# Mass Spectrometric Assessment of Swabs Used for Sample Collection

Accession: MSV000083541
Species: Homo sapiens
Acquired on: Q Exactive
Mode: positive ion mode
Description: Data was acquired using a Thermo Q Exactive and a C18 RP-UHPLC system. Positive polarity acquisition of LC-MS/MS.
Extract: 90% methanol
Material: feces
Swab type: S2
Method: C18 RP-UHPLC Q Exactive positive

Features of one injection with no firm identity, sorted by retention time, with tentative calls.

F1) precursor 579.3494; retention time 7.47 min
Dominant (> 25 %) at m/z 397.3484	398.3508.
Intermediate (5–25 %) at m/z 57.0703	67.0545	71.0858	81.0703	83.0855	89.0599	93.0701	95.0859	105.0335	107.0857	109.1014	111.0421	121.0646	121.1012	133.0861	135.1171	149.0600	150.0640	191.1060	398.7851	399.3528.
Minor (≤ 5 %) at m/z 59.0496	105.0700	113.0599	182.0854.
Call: Fragments with one fitting formula: 135.1171 C10H15+, 133.0861 C6H13O3+, 121.1012 C9H13+, 109.1014 C8H13+, 107.0857 C8H11+, 95.0859 C7H11+, 93.0701 C7H9+, 89.0599 C4H9O2+, 83.0855 C6H11+, 81.0703 C6H9+, 71.0858 C5H11+, 67.0545 C5H7+, 57.0703 C4H9+. Commonly read as 89.0599 (polyethylene glycol unit), though other structures fit. No formula scored well. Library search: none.

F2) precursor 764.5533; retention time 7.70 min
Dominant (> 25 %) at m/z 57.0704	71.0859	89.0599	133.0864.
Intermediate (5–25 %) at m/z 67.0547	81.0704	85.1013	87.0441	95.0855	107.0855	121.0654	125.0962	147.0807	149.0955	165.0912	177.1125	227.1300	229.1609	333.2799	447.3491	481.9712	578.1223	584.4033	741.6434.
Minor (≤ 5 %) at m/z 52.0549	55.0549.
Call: Likely formula C40H74O12 ([M+NH4]+, ion C40H78NO12+).
Peaks:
- 584.4033 C28H58NO11+
- 333.2799 C22H37O2+
- 177.1125 C8H17O4+
- 165.0912 C10H13O2+
- 149.0955 C10H13O+
- 147.0807 C10H11O+
- 133.0864 C6H13O3+
- 125.0962 C8H13O+
- 121.0654 C8H9O+
- 107.0855 C8H11+
- 95.0855 C7H11+
- 89.0599 C4H9O2+
- 87.0441 C4H7O2+
- 85.1013 C6H13+
- 81.0704 C6H9+
- 71.0859 C5H11+
- 67.0547 C5H7+
- 57.0704 C4H9+
- 55.0549 C4H7+
Ranked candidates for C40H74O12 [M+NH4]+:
- CCCCCCCCCCCCc1ccc(OCCOCCOCCOCCOCCOCCOCCOCCOCCOCCOCCO)cc1 (in silico): 0.15
- other: 0.85

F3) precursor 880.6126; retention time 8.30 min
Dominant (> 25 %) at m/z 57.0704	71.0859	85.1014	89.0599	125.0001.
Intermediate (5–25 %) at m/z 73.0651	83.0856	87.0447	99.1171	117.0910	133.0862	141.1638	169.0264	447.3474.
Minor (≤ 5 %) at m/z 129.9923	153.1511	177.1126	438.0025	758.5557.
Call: Fragments with one fitting formula: 141.1638 C10H21+, 133.0862 C6H13O3+, 117.0910 C6H13O2+, 99.1171 C7H15+, 89.0599 C4H9O2+, 87.0447 C4H7O2+, 85.1014 C6H13+, 83.0856 C6H11+, 73.0651 C4H9O+, 71.0859 C5H11+, 57.0704 C4H9+. Commonly read as 133.0862 (polyethylene glycol unit), 89.0599 (polyethylene glycol unit), though other structures fit. No formula scored well. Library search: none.

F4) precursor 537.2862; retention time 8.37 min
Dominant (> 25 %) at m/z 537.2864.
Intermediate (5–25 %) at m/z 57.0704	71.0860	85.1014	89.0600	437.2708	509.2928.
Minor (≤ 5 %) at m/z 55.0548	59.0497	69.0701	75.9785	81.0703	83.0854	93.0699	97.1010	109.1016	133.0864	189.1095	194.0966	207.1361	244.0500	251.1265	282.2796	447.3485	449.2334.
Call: Ion formula probably C33H37N4O3+. This scan alone may not settle the call.
Peaks:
- 537.2864 C33H37N4O3+ precursor
- 509.2928 C32H37N4O2+
- 449.2334 C29H29N4O+
- 437.2708 C29H33N4+
- 251.1265 C12H17N3O3+•
- 207.1361 C11H17N3O+•
- 194.0966 C14H12N+
- 109.1016 C8H13+
- 97.1010 C7H13+
- 93.0699 C7H9+
- 85.1014 C6H13+
- 83.0854 C6H11+
- 81.0703 C6H9+
- 71.0860 C5H11+
- 69.0701 C5H9+
- 59.0497 C3H7O+
- 57.0704 C4H9+
- 55.0548 C4H7+

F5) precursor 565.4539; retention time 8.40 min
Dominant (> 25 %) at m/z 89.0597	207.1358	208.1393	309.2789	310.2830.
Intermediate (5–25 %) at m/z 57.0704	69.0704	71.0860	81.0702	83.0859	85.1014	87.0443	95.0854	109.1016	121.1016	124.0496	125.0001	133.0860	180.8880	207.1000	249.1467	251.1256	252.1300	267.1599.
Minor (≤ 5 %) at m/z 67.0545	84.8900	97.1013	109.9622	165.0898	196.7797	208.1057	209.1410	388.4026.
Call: Fragments with one fitting formula: 133.0860 C6H13O3+, 121.1016 C9H13+, 109.1016 C8H13+, 95.0854 C7H11+, 89.0597 C4H9O2+, 87.0443 C4H7O2+, 85.1014 C6H13+, 83.0859 C6H11+, 81.0702 C6H9+, 71.0860 C5H11+, 69.0704 C5H9+, 57.0704 C4H9+. Commonly read as 89.0597 (polyethylene glycol unit), though other structures fit. No formula scored well. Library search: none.
